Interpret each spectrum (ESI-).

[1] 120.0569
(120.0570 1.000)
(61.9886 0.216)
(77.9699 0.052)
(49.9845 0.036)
The ion is C6H6N3-. This scan alone may not settle the call. The spectrum may be mixed. Retention time: 19.1 min. CE 77.

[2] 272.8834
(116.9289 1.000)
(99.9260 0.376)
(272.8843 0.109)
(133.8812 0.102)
Reads as inorganic or metal-containing ion. This scan alone may not settle the call. Retention time: 19.1 min. CE 77.

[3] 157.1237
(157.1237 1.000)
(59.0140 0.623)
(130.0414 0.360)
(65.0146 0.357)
Ion C9H17O2-, likely [M-H]- of C9H18O2; structure open. The spectrum may be mixed. Retention time: 19.1 min. CE 77.

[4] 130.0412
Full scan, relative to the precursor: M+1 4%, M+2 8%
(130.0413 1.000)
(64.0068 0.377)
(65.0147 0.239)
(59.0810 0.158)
Ion C7H4N3-, likely [M-H]- of C7H5N3; structure open. Retention time: 19.1 min. CE 77.
Fragment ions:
- 130.0413 precursor
- 65.0147 C3HN2- (C4H3N lost)
- 64.0068 C3N2-•
Ranked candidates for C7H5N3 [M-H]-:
- 1,4,10-triazabicyclo[5.3.0]deca-2,4,5,7,9-pentaene, C1=Cc2ccnn2C=CN=1: 0.04
- 1,4,9-triazabicyclo[5.3.0]deca-2,3,5,7,9-pentaene, C1=Cn2cncc2C=CN=1: 0.04
- 3,4,8-triazatricyclo[5.2.1.02,6]deca-1(9),2(6),4,7-tetraene, C1=C2CC(=N1)c1cn[nH]c12: 0.03
- none of these: 0.89

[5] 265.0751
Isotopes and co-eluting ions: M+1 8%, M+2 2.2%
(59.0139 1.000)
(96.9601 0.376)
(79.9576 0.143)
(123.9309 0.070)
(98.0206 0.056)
The ion is C10H17O6S-. This scan alone may not settle the call. Retention time: 19.1 min. CE 77.
Fragment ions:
- 96.9601 HO4S-
- 59.0139 C2H3O2-

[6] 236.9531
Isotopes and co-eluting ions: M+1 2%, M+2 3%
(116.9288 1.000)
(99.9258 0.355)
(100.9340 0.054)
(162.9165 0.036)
Reads as inorganic or metal-containing ion. This scan alone may not settle the call. Retention time: 19.1 min. CE 77.

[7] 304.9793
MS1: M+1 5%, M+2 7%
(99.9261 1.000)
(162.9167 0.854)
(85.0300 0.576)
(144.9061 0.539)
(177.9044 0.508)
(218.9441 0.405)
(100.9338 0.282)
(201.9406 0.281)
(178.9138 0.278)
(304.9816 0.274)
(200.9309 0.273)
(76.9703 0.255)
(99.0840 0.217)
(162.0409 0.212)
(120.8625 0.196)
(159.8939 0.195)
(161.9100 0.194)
Reads as inorganic or metal-containing ion. Retention time: 19.1 min. CE 77.

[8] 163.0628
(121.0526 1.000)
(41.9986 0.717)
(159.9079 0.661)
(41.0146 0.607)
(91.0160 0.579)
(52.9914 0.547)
Ion C7H7N4O-, likely [M-H]- of C7H8N4O; structure open. Retention time: 19.1 min. CE 77.
Fragment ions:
- 121.0526 C5H5N4- (C2H2O lost)
- 41.9986 CNO-

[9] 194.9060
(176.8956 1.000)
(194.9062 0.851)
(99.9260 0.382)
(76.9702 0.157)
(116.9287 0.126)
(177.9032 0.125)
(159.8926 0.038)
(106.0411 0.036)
Reads as inorganic or metal-containing ion. Retention time: 19.1 min. CE 77.

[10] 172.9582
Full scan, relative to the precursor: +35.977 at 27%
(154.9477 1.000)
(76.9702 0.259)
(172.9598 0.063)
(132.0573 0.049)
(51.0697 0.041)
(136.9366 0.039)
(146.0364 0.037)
Best ion formula, uncertain: C2H5O5S2-. This scan alone may not settle the call. Retention time: 19.1 min. CE 77.
Fragment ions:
- 172.9598 precursor
- 154.9477 C2H3O4S2- (H2O lost)
- 76.9702 CHO2S- (CH4O3S lost)

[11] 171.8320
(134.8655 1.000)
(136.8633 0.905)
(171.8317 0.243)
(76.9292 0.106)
Reads as inorganic or metal-containing ion. This scan alone may not settle the call. The spectrum may be mixed. Retention time: 19.1 min. CE 77.

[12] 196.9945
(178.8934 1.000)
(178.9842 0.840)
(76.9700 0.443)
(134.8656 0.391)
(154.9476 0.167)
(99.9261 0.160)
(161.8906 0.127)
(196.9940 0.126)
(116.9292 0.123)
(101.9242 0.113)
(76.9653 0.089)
Reads as inorganic or metal-containing ion. The spectrum may be mixed. Retention time: 19.1 min. CE 77.

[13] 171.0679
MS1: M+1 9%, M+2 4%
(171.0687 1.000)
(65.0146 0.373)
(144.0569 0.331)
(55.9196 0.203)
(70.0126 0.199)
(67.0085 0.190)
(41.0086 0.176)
Ion C9H7N4-, likely [M-H]- of C9H8N4; structure open. Retention time: 19.1 min. CE 77.

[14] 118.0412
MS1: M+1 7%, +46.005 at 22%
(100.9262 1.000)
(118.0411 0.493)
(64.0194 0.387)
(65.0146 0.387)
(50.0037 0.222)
Ion C6H4N3-, likely [M-H]- of C6H5N3; structure open. Retention time: 19.1 min. CE 77.

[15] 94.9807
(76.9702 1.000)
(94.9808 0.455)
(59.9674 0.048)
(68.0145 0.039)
Ion CH3O3S-, likely [M-H]- of CH4O3S; structure open. This scan alone may not settle the call. Retention time: 19.1 min. CE 77.
Fragment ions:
- 94.9808 precursor
- 76.9702 CHO2S- (H2O lost)
Ranked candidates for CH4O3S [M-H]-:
- Methanesulfonic acid, CS(=O)(=O)O: 0.29
- C=S(=O)(O)O: 0.04
- none of these: 0.67

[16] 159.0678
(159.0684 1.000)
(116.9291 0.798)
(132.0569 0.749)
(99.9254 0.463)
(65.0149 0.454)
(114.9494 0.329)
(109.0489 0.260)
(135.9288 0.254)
Best ion formula, uncertain: C8H7N4-. The spectrum may be mixed. Retention time: 19.1 min. CE 77.

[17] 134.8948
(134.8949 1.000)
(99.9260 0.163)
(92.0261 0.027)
Reads as inorganic or metal-containing ion. This scan alone may not settle the call. The spectrum may be mixed. Retention time: 19.1 min. CE 77.

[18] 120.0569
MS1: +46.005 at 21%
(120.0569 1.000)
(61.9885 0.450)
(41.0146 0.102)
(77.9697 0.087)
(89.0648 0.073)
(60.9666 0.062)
The ion is C6H6N3-. This scan alone may not settle the call. Retention time: 19.1 min. CE 77.

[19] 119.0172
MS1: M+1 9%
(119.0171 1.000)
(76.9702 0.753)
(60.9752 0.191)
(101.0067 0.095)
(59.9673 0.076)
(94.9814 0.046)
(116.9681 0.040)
Best ion formula, uncertain: C4H7O2S-. Class: Sulfonyls. Retention time: 19.1 min. CE 77.
Fragment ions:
- 119.0171 precursor
- 101.0067 C4H5OS- (H2O lost)
- 76.9702 CHO2S- (C3H6 lost)
- 60.9752 CHOS- (C3H6O lost)

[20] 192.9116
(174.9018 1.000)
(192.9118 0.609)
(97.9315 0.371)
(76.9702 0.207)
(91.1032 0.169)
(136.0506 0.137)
Reads as inorganic or metal-containing ion. This scan alone may not settle the call. Retention time: 19.1 min. CE 77.

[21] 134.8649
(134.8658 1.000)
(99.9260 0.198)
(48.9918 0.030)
Reads as inorganic or metal-containing ion. This scan alone may not settle the call. The spectrum may be mixed. Retention time: 19.1 min. CE 77.

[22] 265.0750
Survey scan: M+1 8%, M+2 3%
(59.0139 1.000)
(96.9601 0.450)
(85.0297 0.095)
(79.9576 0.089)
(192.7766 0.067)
Best ion formula, uncertain: C10H17O6S-. This scan alone may not settle the call. Retention time: 19.1 min. CE 77.
Fragment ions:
- 96.9601 HO4S-
- 85.0297 C4H5O2-
- 59.0139 C2H3O2-

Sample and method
Species: Escherichia coli
MS platform: Thermo Orbitrap Exploris 240
Preparation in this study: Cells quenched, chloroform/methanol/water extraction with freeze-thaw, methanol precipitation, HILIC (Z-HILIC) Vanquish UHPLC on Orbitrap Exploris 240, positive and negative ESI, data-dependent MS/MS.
Dose: 4x MIC
Time: 2 h
Strain: clinical isolate
Material: bacterial cell pellet
Dataset: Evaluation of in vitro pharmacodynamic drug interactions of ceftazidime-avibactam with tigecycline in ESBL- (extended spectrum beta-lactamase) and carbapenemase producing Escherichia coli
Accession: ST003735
